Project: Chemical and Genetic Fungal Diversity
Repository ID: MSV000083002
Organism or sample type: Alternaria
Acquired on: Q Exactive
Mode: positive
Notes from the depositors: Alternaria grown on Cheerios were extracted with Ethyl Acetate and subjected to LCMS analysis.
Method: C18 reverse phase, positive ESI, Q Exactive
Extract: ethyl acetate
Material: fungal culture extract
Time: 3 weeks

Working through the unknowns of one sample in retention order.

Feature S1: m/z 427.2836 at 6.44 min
(69.0700,17) [C5H9+];(214.1075,100);(267.1745,48) [C19H23O+];(283.1694,19) [C19H23O2+]
(285.1851,57) [C19H25O2+];(349.2526,19) [C25H33O+ (C2H6O3 lost)];(367.2629,25) [C25H35O2+ (C2H4O2 lost)];(409.2708,20)
(410.2703,20);(427.2834,68) [C27H39O4+ precursor]
ID: Tentative composition C27H39O4+.

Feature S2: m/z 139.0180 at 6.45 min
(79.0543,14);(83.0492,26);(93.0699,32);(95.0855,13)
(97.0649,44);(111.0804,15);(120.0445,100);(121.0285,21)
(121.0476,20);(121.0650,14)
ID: Likely calcium adduct ion: CaC4H7N2O+. This scan alone may not settle the call.

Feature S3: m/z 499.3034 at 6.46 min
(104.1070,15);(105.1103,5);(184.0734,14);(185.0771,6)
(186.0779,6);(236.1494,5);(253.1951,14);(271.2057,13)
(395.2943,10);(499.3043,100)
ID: Small ions: 104.1070 C5H14NO+.

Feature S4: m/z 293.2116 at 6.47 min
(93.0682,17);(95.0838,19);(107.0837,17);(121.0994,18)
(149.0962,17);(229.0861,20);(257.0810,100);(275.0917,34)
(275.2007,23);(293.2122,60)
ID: The ion is C18H29O3+. This scan alone may not settle the call. Some main peaks are unassigned, so the spectrum may be mixed.

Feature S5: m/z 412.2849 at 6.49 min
(170.1177,16) [C9H16NO2+];(182.1177,59) [C10H16NO2+];(213.1640,13) [C16H21+];(214.1075,100)
(215.1109,10);(225.1639,10) [C17H21+];(269.1901,47) [C19H25O+];(270.1936,15)
(394.2742,27) [C26H36NO2+ (H2O lost)];(412.2845,61) [C26H38NO3+ precursor]
ID: C26H38NO3+; most likely C26H37NO3 as [M+H]+. No structure assigned. Class: Prenol lipids.

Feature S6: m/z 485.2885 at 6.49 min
(57.0702,14) [C4H9+];(71.0856,15) [C5H11+];(81.0699,6) [C6H9+];(85.1012,8) [C6H13+]
(89.0597,12) [C4H9O2+];(95.0856,9) [C7H11+];(146.9817,10);(155.0104,11) [C3H8O5P+]
(313.2737,100) [C19H37O3+];(314.2775,13)
ID: Tentatively the lipid LPG 16:0 (C22H45O9P, [M+H]+).

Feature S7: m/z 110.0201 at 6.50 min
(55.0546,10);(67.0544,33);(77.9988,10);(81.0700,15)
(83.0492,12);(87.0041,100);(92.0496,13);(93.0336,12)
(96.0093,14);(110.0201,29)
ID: Likely magnesium adduct ion: MgC2H4N3O+. This scan alone may not settle the call.

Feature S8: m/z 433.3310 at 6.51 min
(147.1170,6) [C11H15+];(161.1325,24) [C12H17+];(255.2109,25) [C19H27+];(272.2092,9)
(273.2214,100) [C19H29O+];(274.2248,14);(357.2787,8) [C24H37O2+ (C3H8O2 lost)];(414.2992,8)
(415.3211,29) [C27H43O3+ (H2O lost)];(416.3238,6)
ID: Tentatively Barbourgenin, CC1C2C(CC3C4CCC5CC(O)CCC5(C)C4CCC32C)OC12CCC(CO)CO2 or a related isomer (C27H44O4, [M+H]+).
